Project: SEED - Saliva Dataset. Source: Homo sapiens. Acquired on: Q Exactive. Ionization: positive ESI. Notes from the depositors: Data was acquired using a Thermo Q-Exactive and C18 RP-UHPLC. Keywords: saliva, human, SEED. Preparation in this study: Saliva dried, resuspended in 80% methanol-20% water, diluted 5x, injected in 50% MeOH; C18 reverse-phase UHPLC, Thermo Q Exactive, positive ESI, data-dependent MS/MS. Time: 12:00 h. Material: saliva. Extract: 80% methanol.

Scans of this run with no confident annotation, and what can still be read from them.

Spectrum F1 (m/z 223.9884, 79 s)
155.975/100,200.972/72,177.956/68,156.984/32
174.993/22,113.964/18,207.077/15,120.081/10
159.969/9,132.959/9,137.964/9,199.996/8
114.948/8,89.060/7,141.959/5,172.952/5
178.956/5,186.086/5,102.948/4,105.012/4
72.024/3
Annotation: Reads as inorganic or metal-containing ion. Estimated probability 0.80.

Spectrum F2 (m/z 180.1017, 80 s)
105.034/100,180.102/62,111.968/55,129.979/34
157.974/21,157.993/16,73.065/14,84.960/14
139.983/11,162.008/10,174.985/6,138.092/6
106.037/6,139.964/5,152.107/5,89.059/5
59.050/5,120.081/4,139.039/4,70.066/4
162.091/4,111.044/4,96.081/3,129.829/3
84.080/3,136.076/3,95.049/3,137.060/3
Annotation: Composition C10H14NO2+; not identified further. A better scan would help confirm this.

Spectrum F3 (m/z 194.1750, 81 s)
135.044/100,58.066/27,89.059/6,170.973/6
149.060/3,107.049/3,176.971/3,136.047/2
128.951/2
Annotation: Best ion formula, uncertain: C9H24NO3+. This spectrum alone may not be enough to confirm it.

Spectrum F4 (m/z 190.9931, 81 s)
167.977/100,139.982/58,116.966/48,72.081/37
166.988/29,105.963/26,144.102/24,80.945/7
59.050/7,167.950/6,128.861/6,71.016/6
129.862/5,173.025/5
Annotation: Reads as inorganic or metal-containing ion. Estimated probability 0.80.

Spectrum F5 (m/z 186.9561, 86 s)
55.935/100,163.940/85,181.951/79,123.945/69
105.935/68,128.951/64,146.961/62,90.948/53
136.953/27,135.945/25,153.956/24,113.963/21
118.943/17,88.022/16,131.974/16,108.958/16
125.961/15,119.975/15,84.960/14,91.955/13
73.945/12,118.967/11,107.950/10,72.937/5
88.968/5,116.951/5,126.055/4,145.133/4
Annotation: Reads as inorganic or metal-containing ion. Estimated probability 0.80.

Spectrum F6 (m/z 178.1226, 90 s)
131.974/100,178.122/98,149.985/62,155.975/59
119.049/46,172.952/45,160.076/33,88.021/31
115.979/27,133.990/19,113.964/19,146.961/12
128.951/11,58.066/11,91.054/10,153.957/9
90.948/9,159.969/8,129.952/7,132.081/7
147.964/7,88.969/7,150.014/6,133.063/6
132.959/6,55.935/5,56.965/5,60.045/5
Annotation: Peaks explained: 119.049 C8H7O+, 58.066 C3H8N+. Composition C11H16NO+; not identified further. Some main peaks are unassigned, so the spectrum may be mixed.

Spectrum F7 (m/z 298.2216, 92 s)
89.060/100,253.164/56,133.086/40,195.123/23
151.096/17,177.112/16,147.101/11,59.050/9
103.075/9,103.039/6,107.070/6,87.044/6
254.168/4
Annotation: Peaks explained: 253.164 C11H25O6+, 195.123 C8H19O5+, 133.086 C6H13O3+, 89.060 C4H9O2+. Best ion formula, uncertain: C13H32NO6+. Estimated probability 0.61.

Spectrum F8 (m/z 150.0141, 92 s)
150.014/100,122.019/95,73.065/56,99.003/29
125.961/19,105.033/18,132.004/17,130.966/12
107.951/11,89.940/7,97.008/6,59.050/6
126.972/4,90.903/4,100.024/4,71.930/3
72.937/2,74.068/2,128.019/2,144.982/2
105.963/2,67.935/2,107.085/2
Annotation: Losses from the precursor: H2O to 132.004, CO to 122.019.

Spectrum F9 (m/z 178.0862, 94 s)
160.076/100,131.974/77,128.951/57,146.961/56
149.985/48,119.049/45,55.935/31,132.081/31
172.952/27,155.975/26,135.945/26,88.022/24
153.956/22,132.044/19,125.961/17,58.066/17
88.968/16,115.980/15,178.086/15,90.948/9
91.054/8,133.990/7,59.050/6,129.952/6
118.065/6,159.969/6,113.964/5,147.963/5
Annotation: Composition C10H12NO2+; not identified further. A better scan would help confirm this. Some main peaks are unassigned, so the spectrum may be mixed.

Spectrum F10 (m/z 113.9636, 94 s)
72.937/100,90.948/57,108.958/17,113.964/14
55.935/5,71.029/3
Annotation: Likely iron adduct ion: FeC2H4NO+. Estimated probability 0.97.

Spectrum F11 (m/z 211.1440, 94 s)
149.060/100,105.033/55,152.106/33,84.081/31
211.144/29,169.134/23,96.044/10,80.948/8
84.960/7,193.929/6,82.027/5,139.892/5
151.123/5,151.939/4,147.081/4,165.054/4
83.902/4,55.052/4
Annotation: C11H19N2O2+; most likely C11H18N2O2 as [M+H]+. No structure assigned. Estimated probability 0.72.

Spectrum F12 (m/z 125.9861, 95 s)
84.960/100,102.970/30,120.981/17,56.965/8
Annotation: Likely calcium adduct ion: CaC3H4NO2+. Estimated probability 0.65.

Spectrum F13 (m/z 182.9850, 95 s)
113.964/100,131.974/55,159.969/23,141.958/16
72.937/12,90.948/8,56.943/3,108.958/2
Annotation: Reads as inorganic or metal-containing ion. Estimated probability 0.80.

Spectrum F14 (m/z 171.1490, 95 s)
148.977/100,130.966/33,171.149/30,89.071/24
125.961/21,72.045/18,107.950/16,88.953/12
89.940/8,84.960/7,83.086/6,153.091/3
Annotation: Best ion formula, uncertain: C9H19N2O+. Some main peaks are unassigned, so the spectrum may be mixed.

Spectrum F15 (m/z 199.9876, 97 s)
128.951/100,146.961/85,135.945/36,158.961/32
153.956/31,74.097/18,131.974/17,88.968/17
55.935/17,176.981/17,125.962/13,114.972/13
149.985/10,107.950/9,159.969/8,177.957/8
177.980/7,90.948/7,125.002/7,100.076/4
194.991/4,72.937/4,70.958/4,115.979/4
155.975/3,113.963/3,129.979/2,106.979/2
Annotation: Reads as inorganic or metal-containing ion. Estimated probability 0.80.

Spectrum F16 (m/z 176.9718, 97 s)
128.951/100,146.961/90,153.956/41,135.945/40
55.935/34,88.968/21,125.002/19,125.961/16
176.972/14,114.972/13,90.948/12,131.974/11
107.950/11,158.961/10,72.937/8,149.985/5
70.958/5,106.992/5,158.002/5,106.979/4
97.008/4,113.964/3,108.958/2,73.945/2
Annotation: Reads as inorganic or metal-containing ion. Estimated probability 0.80.

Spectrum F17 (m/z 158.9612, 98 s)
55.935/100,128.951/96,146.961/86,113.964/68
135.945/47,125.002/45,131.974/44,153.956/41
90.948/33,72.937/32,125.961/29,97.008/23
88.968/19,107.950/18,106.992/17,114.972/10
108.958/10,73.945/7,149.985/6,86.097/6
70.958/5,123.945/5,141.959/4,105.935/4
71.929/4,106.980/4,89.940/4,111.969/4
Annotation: Reads as inorganic or metal-containing ion. Estimated probability 0.80.

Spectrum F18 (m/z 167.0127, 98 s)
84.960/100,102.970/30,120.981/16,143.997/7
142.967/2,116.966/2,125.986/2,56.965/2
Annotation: Reads as inorganic or metal-containing ion. Estimated probability 0.80.

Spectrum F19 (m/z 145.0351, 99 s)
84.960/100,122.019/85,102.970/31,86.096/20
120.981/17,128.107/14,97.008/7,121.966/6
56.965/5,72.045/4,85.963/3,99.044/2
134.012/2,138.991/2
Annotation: No confident match or formula.
